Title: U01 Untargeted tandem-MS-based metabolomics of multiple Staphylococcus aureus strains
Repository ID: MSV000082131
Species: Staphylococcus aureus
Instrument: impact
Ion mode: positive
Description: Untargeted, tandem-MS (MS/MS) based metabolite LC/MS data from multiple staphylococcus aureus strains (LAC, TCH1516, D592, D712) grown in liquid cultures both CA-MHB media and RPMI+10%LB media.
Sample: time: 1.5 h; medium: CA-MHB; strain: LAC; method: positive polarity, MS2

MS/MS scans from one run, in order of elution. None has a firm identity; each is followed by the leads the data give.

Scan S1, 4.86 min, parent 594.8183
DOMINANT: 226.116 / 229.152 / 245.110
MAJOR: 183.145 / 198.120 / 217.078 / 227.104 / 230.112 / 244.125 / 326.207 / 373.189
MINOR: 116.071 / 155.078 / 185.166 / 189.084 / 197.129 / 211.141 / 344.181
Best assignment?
By mass alone: 116.071 C5H10NO2+.

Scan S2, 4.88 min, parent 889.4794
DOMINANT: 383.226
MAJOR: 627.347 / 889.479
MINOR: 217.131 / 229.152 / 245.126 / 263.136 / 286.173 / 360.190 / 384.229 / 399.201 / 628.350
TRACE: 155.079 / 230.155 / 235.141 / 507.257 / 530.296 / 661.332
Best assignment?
Tentatively CCC(C)C(NC(=O)C1CCCN1C(=O)CNC(=O)C1CCCN1C(=O)C(Cc1ccccc1)NC(=O)C1CCCN1C(=O)C(Cc1ccc(O)cc1)NC(=O)C(N)C(C)C)C(=O)O or a related isomer (C46H64N8O10, [M+H]+). Class: Carboxylic acids and derivatives.
Structure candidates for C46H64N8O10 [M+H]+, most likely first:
- CCC(C)C(NC(=O)C1CCCN1C(=O)CNC(=O)C1CCCN1C(=O)C(Cc1ccccc1)NC(=O)C1CCCN1C(=O)C(Cc1ccc(O)cc1)NC(=O)C(N)C(C)C)C(=O)O 0.38
- something else 0.62

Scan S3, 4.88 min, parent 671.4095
DOMINANT: 473.273
MAJOR: 474.275
MINOR: 120.077 [C3H10N3O2+] / 215.136 / 217.130 / 226.115 / 229.152 / 244.124 [C5H18N5O6+] / 245.126 [C14H17N2O2+] / 263.137 [C14H19N2O3+] / 279.167 / 342.179 [C19H24N3O3+] / 360.189 [C19H26N3O4+] / 376.219 / 377.224
TRACE: 126.052 / 183.145 / 428.207
Annotation?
Tentatively CC(C)CC(NC(=O)C(Cc1ccccc1)NC(=O)C1CCCN1C(=O)C1CCCN1C(=O)C(NC(=O)C(N)C(C)C)C(C)C)C(=O)O or a related isomer (C35H54N6O7, [M+H]+). Class: Polypeptides.
Structure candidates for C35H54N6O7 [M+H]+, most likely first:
- CC(C)CC(NC(=O)C(Cc1ccccc1)NC(=O)C1CCCN1C(=O)C1CCCN1C(=O)C(NC(=O)C(N)C(C)C)C(C)C)C(=O)O 0.56
- CCC(C)C(NC(=O)C(Cc1ccccc1)NC(=O)C1CCCN1C(=O)C1CCCN1C(=O)C(NC(=O)C(N)C(C)C)C(C)C)C(=O)O (in silico) 0.05
- something else 0.39
